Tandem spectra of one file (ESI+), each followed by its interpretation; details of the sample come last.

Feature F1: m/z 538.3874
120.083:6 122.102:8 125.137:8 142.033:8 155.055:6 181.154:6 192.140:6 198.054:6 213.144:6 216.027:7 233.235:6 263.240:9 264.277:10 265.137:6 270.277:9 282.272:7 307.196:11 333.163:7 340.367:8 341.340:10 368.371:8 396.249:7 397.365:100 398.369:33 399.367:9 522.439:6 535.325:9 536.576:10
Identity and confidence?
The ion is C27H57NO7P+. RT = 527 s

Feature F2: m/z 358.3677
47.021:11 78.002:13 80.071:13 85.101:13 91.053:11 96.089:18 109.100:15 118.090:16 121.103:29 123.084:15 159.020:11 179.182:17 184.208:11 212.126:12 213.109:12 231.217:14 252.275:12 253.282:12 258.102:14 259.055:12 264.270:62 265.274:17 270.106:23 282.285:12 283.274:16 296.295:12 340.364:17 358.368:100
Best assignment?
Best ion formula, uncertain: C22H48NO2+. Some main peaks are unassigned, so the spectrum may be mixed. RT = 466 s

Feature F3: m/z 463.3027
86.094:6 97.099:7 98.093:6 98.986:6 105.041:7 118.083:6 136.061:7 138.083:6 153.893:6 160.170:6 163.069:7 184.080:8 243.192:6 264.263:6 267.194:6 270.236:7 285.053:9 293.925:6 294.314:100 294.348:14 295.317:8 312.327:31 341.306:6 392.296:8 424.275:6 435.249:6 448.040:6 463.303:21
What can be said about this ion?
By mass alone: 160.170 C9H22NO+. RT = 462 s

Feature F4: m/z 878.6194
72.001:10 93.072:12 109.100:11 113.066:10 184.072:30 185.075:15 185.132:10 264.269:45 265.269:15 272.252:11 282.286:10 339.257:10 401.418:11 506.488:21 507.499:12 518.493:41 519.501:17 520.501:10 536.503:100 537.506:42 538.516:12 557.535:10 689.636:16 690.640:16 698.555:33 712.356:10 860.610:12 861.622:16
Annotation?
Precursor loses H2O to 860.610, C6H12O6 to 698.555. RT = 620 s

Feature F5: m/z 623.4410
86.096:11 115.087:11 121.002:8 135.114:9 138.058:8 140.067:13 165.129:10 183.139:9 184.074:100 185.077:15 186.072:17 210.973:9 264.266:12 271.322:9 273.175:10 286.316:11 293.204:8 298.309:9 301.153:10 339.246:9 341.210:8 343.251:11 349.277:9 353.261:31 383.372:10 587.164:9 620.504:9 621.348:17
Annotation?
C31H64N2O8P+; most likely C31H60NO8P as [M+NH4]+. No structure assigned. A better scan would help confirm this. RT = 514 s.
Peak assignments: 341.210 = C15H34O6P+; 301.153 = C10H26N2O6P+; 183.139 = C11H19O2+; 115.087 = C5H11N2O+; 86.096 = C5H12N+

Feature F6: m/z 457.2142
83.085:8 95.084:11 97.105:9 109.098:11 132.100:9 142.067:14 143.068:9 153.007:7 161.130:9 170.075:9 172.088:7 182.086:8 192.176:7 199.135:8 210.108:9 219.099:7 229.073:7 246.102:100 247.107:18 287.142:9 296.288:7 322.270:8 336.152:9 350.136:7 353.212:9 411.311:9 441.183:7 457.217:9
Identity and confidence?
By mass alone: 83.085 C6H11+. RT = 596 s

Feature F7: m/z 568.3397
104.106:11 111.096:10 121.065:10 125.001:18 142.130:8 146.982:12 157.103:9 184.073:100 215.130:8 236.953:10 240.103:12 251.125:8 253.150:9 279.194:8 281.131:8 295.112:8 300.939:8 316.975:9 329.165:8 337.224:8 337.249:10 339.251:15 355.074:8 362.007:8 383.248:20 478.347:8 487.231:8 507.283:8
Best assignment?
C30H51NO7P+; most likely C30H50NO7P as [M+H]+. No structure assigned. Likely class: Glycerophospholipids. RT = 389 s.
Peak assignments: 478.347 = C28H49NO3P+ (C2H2O4 lost); 383.248 = C24H33NO3+•; 337.249 = C17H38O4P+; 295.112 = C22H15O+; 281.131 = C15H22O3P+; 240.103 = C15H14NO2+; 125.001 = C2H6O4P+; 121.065 = C8H9O+; 104.106 = C5H14NO+

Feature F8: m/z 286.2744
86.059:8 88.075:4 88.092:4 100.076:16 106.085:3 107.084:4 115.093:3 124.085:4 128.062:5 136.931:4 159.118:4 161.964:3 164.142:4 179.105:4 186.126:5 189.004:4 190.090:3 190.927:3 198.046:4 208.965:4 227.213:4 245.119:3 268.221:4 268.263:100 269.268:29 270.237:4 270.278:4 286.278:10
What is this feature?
C17H36NO2+; most likely C17H35NO2 as [M+H]+. No structure assigned. RT = 369 s.
Peak assignments: 286.278 = precursor; 268.263 = C17H34NO+ (H2O lost); 100.076 = C5H10NO+

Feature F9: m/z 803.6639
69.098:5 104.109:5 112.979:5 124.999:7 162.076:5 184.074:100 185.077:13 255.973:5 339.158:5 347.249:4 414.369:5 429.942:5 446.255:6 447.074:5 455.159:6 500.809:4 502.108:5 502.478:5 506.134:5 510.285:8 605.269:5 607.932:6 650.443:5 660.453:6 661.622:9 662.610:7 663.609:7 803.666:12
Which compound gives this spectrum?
Probably SM 40:1;O3, C45H91N2O7P, as [M+H]+. RT = 459 s.
Peak assignments: 803.666 = precursor; 662.610 = C42H80NO4+; 162.076 = C6H12NO4+; 124.999 = C4HN2O3+

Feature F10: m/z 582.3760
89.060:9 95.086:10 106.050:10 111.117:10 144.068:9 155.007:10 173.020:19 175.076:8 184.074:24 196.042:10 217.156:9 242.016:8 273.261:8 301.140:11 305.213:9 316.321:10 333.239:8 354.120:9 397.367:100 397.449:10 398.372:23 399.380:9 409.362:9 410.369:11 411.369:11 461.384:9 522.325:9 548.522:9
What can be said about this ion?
A weak lead: PS O-22:0, C28H56NO9P, [M+H]+. RT = 538 s.
Peak assignments: 461.384 = C26H53O6+; 397.367 = C25H49O3+; 316.321 = C19H42NO2+; 305.213 = C19H29O3+; 301.140 = C11H26O7P+; 175.076 = C11H11O2+; 111.117 = C8H15+; 106.050 = C3H8NO3+; 95.086 = C7H11+; 89.060 = C4H9O2+

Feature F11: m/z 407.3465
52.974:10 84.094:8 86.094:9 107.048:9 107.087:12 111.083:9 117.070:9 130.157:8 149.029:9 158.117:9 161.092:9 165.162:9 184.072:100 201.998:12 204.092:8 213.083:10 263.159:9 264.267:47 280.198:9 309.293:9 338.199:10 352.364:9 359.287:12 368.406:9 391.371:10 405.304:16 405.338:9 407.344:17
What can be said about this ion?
By mass alone: 161.092 C6H13N2O3+, 117.070 C9H9+. RT = 610 s

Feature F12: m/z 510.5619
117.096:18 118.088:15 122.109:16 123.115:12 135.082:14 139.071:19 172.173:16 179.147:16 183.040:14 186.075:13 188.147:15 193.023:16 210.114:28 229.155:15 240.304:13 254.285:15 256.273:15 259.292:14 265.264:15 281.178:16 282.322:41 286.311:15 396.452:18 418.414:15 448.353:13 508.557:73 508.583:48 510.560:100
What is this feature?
Best ion formula, uncertain: C34H72NO+. A better scan would help confirm this. Some main peaks are unassigned, so the spectrum may be mixed. RT = 525 s

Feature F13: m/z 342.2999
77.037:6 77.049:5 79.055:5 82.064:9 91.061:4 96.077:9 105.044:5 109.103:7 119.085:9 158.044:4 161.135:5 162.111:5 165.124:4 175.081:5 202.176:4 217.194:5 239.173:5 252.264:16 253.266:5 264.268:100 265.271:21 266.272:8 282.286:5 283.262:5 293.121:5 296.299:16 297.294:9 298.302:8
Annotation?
A weak lead: Cer 20:1;O2, C20H39NO3, [M+H]+. RT = 442 s.
Peak assignments: 283.262 = C18H35O2+ (C2H5NO lost); 264.268 = C18H34N+ (C2H6O3 lost); 119.085 = C9H11+; 79.055 = C6H7+

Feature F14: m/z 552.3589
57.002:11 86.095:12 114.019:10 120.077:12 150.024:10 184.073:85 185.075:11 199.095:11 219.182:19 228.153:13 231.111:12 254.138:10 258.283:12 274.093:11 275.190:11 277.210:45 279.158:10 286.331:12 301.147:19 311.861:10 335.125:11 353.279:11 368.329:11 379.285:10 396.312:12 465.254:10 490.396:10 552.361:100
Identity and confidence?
By mass alone: 114.019 C4H4NO3+. RT = 452 s

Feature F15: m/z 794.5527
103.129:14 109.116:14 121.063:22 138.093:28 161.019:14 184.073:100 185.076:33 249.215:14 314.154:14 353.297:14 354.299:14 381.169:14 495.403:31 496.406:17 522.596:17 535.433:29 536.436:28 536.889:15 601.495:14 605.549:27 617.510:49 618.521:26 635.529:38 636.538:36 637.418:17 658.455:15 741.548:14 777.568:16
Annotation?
Precursor loses C6H8O6 to 618.521. RT = 517 s

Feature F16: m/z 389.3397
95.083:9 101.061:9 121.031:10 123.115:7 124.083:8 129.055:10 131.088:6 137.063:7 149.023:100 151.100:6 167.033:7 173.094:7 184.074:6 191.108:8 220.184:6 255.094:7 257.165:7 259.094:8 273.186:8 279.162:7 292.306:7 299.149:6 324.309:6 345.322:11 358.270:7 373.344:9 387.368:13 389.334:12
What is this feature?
By mass alone: 129.055 C6H9O3+, 101.061 C5H9O2+. RT = 603 s

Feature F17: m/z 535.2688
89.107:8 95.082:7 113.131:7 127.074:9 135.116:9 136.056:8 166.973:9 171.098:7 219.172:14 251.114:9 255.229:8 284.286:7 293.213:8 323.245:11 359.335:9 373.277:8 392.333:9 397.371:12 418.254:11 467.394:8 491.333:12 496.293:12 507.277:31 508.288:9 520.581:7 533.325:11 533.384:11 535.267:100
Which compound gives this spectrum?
Precursor loses CO to 507.277. By mass alone: 135.116 C10H15+. RT = 553 s

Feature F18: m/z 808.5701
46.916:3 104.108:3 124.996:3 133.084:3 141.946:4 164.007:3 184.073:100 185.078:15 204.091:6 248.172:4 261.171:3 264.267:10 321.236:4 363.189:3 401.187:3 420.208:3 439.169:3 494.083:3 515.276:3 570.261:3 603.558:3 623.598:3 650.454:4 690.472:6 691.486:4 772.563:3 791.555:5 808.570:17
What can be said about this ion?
Tentatively CCCCCCCCCCCCCCCC(=O)OCC(COP(=O)([O-])OCC[N+](C)(C)C)OC(=O)CCCCCCCC1OOC(CCCCCCCC)O1 or a related isomer (C42H82NO11P, [M+H]+). Likely class: Glycerophospholipids. RT = 474 s.
Ranked candidates for C42H82NO11P [M+H]+: 68% CCCCCCCCCCCCCCCC(=O)OCC(COP(=O)([O-])OCC[N+](C)(C)C)OC(=O)CCCCCCCC1OOC(CCCCCCCC)O1; 32% none of these
Peak assignments: 808.570 = precursor; 690.472 = C36H69NO9P+

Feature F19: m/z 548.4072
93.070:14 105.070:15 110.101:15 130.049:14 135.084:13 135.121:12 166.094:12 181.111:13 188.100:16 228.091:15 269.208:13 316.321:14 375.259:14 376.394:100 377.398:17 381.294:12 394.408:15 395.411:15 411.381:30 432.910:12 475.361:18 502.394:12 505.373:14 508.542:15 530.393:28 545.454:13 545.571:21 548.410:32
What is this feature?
Best ion formula, uncertain: C29H59NO6P+. A better scan would help confirm this. RT = 559 s

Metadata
Sample origin: Homo sapiens sputum microbiota with fermented food microbes
Acquired on: maXis
This injection: treatment: co-culture with fermented food FF10; material: cystic fibrosis sputum
Project: CF Sputum vs. Food
